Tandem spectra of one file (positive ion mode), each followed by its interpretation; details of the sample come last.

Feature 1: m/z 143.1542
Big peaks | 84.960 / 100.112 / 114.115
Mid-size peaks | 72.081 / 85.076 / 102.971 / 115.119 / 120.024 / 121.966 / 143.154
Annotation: Likely formula C8H18N2 ([M+H]+, ion C8H19N2+). Elutes at 3.3 min.
Peak assignments: 143.154 C8H19N2+ (precursor); 100.112 C6H14N+ (C2H5N lost); 85.076 C4H9N2+ (C4H10 lost); 72.081 C4H10N+ (C4H9N lost)

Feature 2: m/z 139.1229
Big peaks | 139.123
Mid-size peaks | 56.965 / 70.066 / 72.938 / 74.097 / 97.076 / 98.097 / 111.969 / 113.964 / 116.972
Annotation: Best ion formula, uncertain: C8H15N2+. This spectrum alone may not be enough to confirm it. Elutes at 3.3 min.
Peak assignments: 139.123 C8H15N2+ (precursor); 98.097 C6H12N+ (C2H3N lost); 97.076 C5H9N2+ (C3H6 lost); 74.097 C4H12N+ (C4H3N lost); 70.066 C4H8N+ (C4H7N lost)

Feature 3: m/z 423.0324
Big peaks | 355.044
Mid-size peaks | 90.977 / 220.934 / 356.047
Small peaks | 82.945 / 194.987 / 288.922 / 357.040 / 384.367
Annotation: Reads as inorganic or metal-containing ion. Elutes at 3.4 min.

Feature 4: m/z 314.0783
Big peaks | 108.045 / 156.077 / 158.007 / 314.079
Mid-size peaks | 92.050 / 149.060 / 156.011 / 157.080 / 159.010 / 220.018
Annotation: Low-mass fragments fit 156.077 C6H10N3O2+, 108.045 C6H6NO+, 92.050 C6H6N+. Formula: undetermined. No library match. Elutes at 3.4 min.

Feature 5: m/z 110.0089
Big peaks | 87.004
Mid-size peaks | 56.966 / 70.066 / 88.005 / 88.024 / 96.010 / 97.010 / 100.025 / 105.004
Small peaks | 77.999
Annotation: Likely magnesium adduct ion: MgC3H4NO2+. Elutes at 3.4 min.

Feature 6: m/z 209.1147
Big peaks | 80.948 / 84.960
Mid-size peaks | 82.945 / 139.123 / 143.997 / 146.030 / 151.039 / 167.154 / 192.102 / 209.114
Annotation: The ion is C10H18NaO3+. Another ion of the same compound would help confirm this. Much of the strong signal is not assigned to this ion. Elutes at 3.4 min.

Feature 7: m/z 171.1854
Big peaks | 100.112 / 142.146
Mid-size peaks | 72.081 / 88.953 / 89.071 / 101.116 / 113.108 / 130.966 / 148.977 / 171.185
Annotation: Likely formula C10H22N2 ([M+H]+, ion C10H23N2+). Elutes at 3.4 min.
Peak assignments: 171.185 C10H23N2+ (precursor); 113.108 C6H13N2+ (C4H10 lost); 100.112 C6H14N+ (C4H9N lost); 72.081 C4H10N+ (C6H13N lost)
Structure candidates for C10H22N2 [M+H]+, most likely first: 0.17 N,N,N',N'-tetraethylethene-1,2-diamine, CCN(C=CN(CC)CC)CC; 0.83 something else

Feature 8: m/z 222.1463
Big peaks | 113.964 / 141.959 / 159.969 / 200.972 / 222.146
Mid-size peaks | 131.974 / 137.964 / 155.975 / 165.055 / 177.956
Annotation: The ion is C11H21NNaO2+. Another ion of the same compound would help confirm this. Much of the strong signal is not assigned to this ion. Elutes at 3.4 min.

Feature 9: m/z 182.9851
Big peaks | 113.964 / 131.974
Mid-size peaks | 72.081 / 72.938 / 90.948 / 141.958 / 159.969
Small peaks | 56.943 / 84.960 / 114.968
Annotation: Reads as inorganic or metal-containing ion. Elutes at 3.4 min.

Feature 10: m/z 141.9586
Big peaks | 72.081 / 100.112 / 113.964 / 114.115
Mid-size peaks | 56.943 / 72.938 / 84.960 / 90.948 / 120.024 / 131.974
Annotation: Reads as inorganic or metal-containing ion. Elutes at 3.5 min.

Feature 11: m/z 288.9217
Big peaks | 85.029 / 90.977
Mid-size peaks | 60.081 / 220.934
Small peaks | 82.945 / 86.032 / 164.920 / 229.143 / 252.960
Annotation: Reads as inorganic or metal-containing ion. This scan alone may not settle the call. Elutes at 3.5 min.

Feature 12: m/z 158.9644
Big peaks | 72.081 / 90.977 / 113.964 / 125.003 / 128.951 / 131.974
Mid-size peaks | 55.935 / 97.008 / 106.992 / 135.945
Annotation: Reads as inorganic or metal-containing ion. Elutes at 3.5 min.

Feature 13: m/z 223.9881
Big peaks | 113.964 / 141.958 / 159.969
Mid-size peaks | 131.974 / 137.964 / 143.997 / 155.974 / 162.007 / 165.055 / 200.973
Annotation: Reads as inorganic or metal-containing ion. Elutes at 3.5 min.

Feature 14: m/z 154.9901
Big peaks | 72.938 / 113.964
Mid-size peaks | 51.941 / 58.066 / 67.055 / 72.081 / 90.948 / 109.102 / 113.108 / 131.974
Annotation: Likely iron adduct ion: FeC4H7N2O+. Elutes at 3.5 min.

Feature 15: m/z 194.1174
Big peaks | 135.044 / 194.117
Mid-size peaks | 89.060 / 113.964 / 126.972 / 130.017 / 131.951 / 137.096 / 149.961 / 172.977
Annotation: The ion is C11H16NO2+. This scan alone may not settle the call. Elutes at 3.5 min.

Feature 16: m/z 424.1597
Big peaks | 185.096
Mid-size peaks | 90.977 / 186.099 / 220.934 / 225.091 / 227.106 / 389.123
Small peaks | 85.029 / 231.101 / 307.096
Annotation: Tentatively Naproxen Glucuronide, COc1ccc2cc(C(C)C(=O)OC3OC(C(=O)O)C(O)C(O)C3O)ccc2c1 or a related isomer (C20H22O9, [M+NH4]+). Elutes at 3.6 min.
Peak assignments: 389.123 C20H21O8+ (H2O + NH3 lost); 307.096 C19H15O4+; 231.101 C14H15O3+; 227.106 C15H15O2+; 225.091 C15H13O2+; 185.096 C13H13O+; 85.029 C4H5O2+
Structure candidates for C20H22O9 [M+NH4]+, most likely first: 0.56 Naproxen Glucuronide, COc1ccc2cc(C(C)C(=O)OC3OC(C(=O)O)C(O)C(O)C3O)ccc2c1; 0.04 COc1ccc2cc(C(C)C(=O)OC3C(C(=O)O)OC(O)C(O)C3O)ccc2c1; 0.40 something else

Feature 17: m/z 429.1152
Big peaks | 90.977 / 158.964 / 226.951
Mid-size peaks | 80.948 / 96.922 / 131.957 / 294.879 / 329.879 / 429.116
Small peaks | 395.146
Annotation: Best ion formula, uncertain: C20H22NaO9+. This scan alone may not settle the call. Much of the strong signal is not assigned to this ion. Elutes at 3.6 min.

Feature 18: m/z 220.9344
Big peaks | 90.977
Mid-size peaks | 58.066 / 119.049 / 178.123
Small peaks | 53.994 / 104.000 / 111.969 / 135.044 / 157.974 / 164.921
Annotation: Reads as inorganic or metal-containing ion. This scan alone may not settle the call. Elutes at 3.6 min.

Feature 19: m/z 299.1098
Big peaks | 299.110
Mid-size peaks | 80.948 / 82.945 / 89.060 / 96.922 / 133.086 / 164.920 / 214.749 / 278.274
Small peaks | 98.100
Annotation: The ion is C12H20NaO7+. Another ion of the same compound would help confirm this. Elutes at 3.6 min.

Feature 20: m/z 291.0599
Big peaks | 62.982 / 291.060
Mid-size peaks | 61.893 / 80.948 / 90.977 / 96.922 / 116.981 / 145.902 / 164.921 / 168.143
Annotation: Reads as inorganic or metal-containing ion. Elutes at 3.6 min.

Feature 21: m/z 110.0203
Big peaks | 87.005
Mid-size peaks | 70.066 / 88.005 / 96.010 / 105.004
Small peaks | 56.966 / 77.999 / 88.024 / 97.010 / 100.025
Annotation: Likely magnesium adduct ion: MgC2H4N3O+. Elutes at 3.6 min.

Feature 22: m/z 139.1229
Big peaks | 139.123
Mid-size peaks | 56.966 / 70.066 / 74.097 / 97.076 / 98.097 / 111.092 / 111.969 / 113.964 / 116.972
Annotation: Best ion formula, uncertain: C8H15N2+. This spectrum alone may not be enough to confirm it. Elutes at 3.6 min.
Peak assignments: 139.123 C8H15N2+ (precursor); 111.092 C6H11N2+ (C2H4 lost); 98.097 C6H12N+ (C2H3N lost); 97.076 C5H9N2+ (C3H6 lost); 74.097 C4H12N+ (C4H3N lost); 70.066 C4H8N+ (C4H7N lost)

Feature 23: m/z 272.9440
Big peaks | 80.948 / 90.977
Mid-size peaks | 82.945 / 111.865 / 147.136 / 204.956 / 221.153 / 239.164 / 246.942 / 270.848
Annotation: Reads as inorganic or metal-containing ion. Elutes at 3.7 min.

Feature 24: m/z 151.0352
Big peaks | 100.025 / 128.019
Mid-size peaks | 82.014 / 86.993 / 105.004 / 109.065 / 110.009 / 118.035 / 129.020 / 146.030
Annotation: Likely magnesium adduct ion: MgC5H7N2O2+. Elutes at 3.7 min.

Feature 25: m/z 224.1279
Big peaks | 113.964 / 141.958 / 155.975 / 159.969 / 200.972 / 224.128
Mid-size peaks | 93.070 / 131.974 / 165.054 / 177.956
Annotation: Best ion formula, uncertain: C12H18NO3+. This spectrum alone may not be enough to confirm it. Much of the strong signal is not assigned to this ion. Elutes at 3.7 min.

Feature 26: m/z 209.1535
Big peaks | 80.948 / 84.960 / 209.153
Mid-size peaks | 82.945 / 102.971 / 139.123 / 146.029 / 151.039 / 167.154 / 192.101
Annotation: The ion is C13H21O2+. This scan alone may not settle the call. Much of the strong signal is not assigned to this ion. Elutes at 3.7 min.

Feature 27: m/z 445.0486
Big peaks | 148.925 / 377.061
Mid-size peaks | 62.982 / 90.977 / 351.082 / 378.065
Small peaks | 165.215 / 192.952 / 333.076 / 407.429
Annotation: Reads as inorganic or metal-containing ion. Elutes at 3.7 min.

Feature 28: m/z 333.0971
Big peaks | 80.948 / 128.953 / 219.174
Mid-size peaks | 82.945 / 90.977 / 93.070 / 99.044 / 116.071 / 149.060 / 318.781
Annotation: Best ion formula, uncertain: C12H22NaO7S+. Another ion of the same compound would help confirm this. Much of the strong signal is not assigned to this ion. Elutes at 3.7 min.

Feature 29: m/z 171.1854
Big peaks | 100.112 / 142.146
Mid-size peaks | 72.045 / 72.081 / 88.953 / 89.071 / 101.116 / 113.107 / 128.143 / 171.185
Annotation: Likely formula C10H22N2 ([M+H]+, ion C10H23N2+). Elutes at 3.8 min.
Peak assignments: 171.185 C10H23N2+ (precursor); 128.143 C8H18N+ (C2H5N lost); 113.107 C6H13N2+ (C4H10 lost); 100.112 C6H14N+ (C4H9N lost); 72.081 C4H10N+ (C6H13N lost)
Structure candidates for C10H22N2 [M+H]+, most likely first: 0.17 N,N,N',N'-tetraethylethene-1,2-diamine, CCN(C=CN(CC)CC)CC; 0.83 something else

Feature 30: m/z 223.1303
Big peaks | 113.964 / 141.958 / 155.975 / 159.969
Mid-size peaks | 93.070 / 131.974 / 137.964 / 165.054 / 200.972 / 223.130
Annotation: The ion is C11H20NaO3+. Another ion of the same compound would help confirm this. Much of the strong signal is not assigned to this ion. Elutes at 3.8 min.

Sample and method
Organism or sample type: Homo sapiens
Acquired on: Q Exactive
Material: blood plasma
Title: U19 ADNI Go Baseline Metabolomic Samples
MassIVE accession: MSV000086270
